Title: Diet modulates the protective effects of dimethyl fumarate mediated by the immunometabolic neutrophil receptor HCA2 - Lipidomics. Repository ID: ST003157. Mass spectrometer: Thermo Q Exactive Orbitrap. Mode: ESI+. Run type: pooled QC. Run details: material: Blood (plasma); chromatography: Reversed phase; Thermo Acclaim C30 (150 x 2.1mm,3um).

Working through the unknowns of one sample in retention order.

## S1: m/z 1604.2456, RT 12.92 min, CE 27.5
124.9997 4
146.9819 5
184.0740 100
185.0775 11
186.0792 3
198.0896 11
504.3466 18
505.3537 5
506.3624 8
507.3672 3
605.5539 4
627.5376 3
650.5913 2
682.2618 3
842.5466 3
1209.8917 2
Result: Likely the lipid PC 37:1 (C45H88NO8P, [2M+H]+). This ion alone may not settle the call. The spectrum may be mixed.
Peak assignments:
- 184.0740 C5H15NO4P+
- 198.0896 C6H17NO4P+

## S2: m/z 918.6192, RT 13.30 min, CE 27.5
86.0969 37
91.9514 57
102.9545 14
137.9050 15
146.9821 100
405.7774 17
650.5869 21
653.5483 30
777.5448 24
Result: Ion formula probably C50H90NNaO10P+. This ion alone may not settle the call.
Peak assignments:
- 86.0969 C5H12N+
- 146.9821 C2H5NaO4P+

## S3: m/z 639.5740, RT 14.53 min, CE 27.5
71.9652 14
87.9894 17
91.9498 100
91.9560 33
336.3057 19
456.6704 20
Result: Likely inorganic or metal-containing ion.
